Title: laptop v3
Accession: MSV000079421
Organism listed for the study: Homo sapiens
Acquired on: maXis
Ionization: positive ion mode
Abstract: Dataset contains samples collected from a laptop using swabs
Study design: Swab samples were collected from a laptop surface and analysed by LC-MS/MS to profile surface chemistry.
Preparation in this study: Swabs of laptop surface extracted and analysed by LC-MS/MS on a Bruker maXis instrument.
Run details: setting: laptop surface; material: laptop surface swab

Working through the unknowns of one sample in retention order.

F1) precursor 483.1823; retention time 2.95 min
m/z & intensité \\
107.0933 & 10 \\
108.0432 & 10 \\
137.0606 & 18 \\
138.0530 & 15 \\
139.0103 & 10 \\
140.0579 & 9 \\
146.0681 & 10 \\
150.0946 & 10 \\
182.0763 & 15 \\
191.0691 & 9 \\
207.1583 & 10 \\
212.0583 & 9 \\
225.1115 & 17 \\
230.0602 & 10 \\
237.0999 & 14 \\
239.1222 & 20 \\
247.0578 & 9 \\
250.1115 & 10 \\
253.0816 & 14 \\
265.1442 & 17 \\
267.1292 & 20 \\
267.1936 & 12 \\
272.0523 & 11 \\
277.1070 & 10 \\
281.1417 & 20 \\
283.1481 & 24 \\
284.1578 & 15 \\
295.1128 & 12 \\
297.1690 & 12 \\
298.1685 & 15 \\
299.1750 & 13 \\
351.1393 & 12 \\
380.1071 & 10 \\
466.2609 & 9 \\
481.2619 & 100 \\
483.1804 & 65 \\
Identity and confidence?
Mass differences fit C5H8O4 to 351.1393. Low-mass fragments fit 137.0606 C8H9O2+. No confident formula. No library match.

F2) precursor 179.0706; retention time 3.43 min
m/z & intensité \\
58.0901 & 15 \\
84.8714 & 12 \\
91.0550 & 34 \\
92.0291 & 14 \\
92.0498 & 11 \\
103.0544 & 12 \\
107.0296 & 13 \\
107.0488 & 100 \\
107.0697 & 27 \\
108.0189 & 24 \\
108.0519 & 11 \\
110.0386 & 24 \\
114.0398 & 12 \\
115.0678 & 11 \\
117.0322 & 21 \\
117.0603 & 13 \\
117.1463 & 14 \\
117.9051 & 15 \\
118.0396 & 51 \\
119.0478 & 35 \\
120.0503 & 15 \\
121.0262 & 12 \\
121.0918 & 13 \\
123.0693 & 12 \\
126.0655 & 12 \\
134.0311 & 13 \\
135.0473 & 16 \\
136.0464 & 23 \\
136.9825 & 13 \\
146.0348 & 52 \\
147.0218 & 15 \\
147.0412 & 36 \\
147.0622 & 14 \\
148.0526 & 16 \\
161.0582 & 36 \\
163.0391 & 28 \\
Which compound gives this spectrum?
Composition C10H11O3+; not identified further. This scan alone may not settle the call. Much of the strong signal is not assigned to this ion.

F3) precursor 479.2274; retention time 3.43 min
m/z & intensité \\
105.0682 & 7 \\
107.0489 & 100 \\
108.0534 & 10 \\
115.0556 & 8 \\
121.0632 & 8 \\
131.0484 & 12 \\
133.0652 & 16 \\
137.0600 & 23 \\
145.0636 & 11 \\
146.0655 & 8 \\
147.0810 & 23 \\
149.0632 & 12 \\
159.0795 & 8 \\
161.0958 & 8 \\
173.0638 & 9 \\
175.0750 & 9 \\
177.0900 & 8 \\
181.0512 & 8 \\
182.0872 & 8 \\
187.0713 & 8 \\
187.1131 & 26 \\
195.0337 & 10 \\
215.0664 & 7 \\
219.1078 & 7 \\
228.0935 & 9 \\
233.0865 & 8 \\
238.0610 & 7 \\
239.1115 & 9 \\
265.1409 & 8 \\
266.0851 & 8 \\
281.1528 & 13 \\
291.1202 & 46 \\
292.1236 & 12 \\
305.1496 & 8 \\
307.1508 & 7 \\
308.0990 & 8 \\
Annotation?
Likely formula C25H34O9 ([M+H]+, ion C25H35O9+). Confidence 0.79.
Chance of each structure for C25H34O9 [M+H]+: OCC1OC(OC(CCc2ccc(O)cc2)CC(O)CCc2ccc(O)cc2)C(O)C(O)C1O, p=0.20 | OCC1OC(OC(CCc2ccc(O)cc2)C(O)CCCc2ccc(O)cc2)C(O)C(O)C1O, p=0.04 | not listed, p=0.76
Annotated peaks: 107.0489: C7H7O+ | 131.0484: C9H7O+ | 133.0652: C9H9O+ | 137.0600: C8H9O2+ | 147.0810: C10H11O+ | 159.0795: C11H11O+ | 161.0958: C11H13O+ | 175.0750: C11H11O2+ | 177.0900: C11H13O2+ | 239.1115: C9H19O7+ | 281.1528: C19H21O2+

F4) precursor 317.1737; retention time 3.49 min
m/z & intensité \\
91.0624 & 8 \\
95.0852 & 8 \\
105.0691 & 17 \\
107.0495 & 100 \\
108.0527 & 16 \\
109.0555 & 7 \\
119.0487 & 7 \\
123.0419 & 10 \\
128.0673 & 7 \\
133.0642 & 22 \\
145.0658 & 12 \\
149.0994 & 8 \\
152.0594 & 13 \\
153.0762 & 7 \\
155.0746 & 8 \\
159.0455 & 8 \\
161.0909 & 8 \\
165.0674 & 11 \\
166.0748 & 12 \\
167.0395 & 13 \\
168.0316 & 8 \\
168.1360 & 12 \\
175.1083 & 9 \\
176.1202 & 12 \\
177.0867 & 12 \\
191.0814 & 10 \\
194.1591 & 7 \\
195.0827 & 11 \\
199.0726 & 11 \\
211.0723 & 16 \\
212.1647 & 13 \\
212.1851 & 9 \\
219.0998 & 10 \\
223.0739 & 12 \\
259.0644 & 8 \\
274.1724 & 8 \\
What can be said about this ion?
Likely formula C19H24O4 ([M+H]+, ion C19H25O4+).

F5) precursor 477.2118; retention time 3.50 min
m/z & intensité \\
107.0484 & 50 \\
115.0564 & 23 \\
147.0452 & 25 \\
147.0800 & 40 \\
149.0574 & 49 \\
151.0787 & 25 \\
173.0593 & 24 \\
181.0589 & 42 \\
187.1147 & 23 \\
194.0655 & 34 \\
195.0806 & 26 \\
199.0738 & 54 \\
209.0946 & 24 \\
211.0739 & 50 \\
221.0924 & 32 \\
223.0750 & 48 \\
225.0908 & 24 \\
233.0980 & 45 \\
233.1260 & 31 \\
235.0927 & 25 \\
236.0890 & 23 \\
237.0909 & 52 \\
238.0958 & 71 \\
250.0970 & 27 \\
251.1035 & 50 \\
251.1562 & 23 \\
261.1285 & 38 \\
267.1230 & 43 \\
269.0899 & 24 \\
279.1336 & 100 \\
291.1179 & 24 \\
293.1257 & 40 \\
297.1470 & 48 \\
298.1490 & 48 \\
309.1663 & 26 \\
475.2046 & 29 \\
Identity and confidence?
Composition C25H33O9+; not identified further. This scan alone may not settle the call. Much of the strong signal is not assigned to this ion.

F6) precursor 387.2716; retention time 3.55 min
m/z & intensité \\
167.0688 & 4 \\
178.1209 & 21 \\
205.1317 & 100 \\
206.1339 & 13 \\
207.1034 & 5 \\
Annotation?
Ion formula probably C20H36N4NaO2+. Confidence 0.55.
Annotated peaks: 178.1209: C9H17NNaO+ | 205.1317: C10H18N2NaO+

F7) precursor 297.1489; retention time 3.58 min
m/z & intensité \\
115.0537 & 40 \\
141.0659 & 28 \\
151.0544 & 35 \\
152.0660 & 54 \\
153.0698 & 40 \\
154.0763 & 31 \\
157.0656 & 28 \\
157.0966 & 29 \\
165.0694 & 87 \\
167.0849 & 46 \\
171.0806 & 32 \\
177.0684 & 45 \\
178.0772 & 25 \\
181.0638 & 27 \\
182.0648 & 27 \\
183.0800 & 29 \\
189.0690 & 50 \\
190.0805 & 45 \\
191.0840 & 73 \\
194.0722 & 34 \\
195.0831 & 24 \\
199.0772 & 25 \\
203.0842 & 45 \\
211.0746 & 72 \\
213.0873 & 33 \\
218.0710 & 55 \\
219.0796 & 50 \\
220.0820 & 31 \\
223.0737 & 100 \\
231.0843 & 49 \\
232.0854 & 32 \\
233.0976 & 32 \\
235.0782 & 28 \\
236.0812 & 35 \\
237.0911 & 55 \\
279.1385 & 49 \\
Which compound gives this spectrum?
Likely formula C19H20O3 ([M+H]+, ion C19H21O3+).

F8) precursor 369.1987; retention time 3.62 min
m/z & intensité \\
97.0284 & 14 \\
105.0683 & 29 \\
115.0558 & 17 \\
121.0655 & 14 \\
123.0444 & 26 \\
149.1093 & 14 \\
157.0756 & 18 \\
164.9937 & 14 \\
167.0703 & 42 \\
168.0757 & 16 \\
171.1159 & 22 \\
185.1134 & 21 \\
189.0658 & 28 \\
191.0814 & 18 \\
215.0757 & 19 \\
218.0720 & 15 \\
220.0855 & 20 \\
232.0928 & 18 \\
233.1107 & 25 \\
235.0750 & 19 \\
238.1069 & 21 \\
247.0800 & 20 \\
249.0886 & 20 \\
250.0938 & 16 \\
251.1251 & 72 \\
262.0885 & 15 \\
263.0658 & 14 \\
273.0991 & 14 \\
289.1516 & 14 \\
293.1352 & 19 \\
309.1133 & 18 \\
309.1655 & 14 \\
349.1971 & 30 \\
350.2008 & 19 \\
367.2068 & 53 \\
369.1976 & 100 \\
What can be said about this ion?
Low-mass fragments fit 157.0756 C10H9N2+, 123.0444 C7H7O2+, 121.0655 C8H9O+. No confident formula. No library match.

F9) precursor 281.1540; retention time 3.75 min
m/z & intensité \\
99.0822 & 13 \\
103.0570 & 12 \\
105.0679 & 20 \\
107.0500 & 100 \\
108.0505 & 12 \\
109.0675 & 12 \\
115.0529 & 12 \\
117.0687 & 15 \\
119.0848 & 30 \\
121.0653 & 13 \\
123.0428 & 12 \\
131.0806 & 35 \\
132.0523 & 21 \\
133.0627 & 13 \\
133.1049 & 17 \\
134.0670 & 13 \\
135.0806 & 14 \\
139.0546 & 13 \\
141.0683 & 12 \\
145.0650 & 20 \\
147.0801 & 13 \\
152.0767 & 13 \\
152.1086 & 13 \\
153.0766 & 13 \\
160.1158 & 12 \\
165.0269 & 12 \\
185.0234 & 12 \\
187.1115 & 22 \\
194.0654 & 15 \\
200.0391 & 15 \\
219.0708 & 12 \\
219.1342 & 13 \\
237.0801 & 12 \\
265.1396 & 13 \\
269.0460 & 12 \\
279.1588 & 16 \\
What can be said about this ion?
Composition C19H21O2+; not identified further. Much of the strong signal is not assigned to this ion.

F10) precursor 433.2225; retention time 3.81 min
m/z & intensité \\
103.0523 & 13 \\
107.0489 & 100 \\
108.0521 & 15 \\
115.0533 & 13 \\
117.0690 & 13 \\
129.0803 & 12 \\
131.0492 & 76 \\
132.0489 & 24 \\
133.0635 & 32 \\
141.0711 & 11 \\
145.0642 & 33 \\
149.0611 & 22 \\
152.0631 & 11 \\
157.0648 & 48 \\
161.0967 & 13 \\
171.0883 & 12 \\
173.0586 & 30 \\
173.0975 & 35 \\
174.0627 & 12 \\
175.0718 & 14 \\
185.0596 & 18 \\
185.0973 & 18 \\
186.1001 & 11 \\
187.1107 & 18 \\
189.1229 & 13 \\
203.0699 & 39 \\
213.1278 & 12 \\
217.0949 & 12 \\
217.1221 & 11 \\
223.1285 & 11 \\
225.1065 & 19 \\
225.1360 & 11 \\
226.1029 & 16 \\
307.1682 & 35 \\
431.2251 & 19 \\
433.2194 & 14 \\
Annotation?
Likely formula C24H32O7 ([M+H]+, ion C24H33O7+). Confidence 0.84.
Chance of each structure for C24H32O7 [M+H]+: Oc1ccc(CCCCC(CCc2ccc(O)cc2)OC2OCC(O)C(O)C2O)cc1, p=0.19 | not listed, p=0.81
Annotated peaks: 107.0489: C7H7O+ | 115.0533: C9H7+ | 117.0690: C9H9+ | 131.0492: C9H7O+ | 145.0642: C10H9O+ | 157.0648: C11H9O+ | 161.0967: C11H13O+ | 173.0586: C11H9O2+ | 185.0596: C12H9O2+ | 187.1107: C13H15O+ | 203.0699: C12H11O3+ | 213.1278: C15H17O+ | 217.1221: C14H17O2+ | 307.1682: C21H23O2+ | 433.2194: precursor

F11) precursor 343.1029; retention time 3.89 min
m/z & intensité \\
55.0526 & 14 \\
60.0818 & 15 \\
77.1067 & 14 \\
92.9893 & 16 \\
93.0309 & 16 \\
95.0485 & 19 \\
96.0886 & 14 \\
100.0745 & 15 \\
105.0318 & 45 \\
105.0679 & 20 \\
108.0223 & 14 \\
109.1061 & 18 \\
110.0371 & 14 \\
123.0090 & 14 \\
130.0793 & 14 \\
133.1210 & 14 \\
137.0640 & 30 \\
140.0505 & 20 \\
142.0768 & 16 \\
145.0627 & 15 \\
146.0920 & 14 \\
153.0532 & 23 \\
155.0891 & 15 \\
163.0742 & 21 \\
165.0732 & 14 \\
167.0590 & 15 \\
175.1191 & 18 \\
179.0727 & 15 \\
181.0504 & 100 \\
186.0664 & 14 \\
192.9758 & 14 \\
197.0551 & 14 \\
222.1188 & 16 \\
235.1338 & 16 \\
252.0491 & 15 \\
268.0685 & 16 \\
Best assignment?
Mass differences fit C6H10O5 to 181.0504. Low-mass fragments fit 146.0920 C5H12N3O2+. No confident formula. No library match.

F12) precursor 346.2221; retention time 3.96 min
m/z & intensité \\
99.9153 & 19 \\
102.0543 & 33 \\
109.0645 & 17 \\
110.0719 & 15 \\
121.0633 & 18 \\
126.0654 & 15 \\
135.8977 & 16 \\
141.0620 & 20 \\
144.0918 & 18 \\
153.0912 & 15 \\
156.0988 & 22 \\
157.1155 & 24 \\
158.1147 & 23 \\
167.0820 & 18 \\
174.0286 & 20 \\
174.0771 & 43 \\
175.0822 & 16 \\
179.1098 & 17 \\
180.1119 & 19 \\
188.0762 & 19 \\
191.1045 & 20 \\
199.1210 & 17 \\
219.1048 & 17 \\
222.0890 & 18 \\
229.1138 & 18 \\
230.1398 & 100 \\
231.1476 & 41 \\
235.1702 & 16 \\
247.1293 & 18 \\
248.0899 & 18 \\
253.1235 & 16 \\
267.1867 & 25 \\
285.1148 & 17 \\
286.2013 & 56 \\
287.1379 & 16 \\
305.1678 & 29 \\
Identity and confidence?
Mass differences fit C2H4O2 to 286.2013. Low-mass fragments fit 126.0654 C5H8N3O+, 102.0543 C4H8NO2+. Tentative formulas, best first: C17H32NO6+, score 0.17. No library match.

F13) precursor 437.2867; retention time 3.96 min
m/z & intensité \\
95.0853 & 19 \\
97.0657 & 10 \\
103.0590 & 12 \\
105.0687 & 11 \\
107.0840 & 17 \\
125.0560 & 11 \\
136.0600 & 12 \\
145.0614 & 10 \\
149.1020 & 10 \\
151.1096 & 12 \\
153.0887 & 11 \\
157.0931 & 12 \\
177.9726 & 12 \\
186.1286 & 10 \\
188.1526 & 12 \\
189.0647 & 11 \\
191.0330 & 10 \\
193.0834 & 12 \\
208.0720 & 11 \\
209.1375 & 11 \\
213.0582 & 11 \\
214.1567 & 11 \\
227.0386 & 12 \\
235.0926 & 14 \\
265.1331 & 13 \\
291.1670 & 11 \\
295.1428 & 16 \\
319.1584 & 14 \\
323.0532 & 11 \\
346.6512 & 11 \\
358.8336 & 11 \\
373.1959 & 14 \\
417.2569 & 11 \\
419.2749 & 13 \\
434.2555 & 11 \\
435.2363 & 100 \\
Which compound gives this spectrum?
Mass differences fit H2O to 419.2749. Low-mass fragments fit 97.0657 C6H9O+, 95.0853 C7H11+. No confident formula. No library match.

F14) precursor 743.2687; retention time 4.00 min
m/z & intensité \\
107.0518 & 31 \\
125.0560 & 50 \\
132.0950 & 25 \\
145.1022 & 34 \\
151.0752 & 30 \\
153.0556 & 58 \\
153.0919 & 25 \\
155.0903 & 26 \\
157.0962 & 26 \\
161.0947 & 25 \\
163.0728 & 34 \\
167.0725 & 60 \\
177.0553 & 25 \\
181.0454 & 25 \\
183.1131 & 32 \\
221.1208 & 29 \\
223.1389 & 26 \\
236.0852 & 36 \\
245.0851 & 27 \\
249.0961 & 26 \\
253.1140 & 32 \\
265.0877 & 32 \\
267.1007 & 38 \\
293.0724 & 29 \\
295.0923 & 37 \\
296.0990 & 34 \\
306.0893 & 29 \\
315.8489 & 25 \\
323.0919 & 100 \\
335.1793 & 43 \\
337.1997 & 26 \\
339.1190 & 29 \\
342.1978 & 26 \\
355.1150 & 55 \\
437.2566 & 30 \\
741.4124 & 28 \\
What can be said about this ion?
Low-mass fragments fit 153.0919 C9H13O2+, 153.0556 C8H9O3+. No confident formula. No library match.

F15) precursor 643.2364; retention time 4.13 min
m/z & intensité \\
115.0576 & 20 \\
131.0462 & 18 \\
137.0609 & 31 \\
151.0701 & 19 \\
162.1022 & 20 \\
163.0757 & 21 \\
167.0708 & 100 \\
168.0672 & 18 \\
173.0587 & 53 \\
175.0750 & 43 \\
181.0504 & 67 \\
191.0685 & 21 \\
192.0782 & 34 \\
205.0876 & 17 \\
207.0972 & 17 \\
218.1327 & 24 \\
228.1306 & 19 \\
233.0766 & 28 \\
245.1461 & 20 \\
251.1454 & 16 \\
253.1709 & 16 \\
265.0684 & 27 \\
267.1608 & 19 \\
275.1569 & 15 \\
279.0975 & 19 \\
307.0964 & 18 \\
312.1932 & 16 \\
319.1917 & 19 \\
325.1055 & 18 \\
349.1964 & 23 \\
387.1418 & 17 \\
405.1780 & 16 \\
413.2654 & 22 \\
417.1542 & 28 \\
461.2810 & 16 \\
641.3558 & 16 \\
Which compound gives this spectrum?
Composition C33H39O13+; not identified further. This scan alone may not settle the call.

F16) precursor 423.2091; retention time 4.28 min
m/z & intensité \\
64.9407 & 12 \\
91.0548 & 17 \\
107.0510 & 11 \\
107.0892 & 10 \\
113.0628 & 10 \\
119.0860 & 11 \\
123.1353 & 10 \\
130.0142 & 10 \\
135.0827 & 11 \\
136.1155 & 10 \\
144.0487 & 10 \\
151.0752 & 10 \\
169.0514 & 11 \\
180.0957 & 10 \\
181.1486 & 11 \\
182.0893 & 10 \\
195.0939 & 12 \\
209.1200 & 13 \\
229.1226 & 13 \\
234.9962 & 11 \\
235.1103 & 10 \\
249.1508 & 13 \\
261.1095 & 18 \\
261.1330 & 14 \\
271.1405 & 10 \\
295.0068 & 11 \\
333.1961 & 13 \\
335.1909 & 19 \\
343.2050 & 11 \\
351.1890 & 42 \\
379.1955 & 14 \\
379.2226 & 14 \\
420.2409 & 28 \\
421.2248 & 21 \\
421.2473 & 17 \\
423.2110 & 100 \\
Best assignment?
Low-mass fragments fit 119.0860 C9H11+, 91.0548 C7H7+. Possible markers: 91.0548 (benzyl or tropylium). No confident formula. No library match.
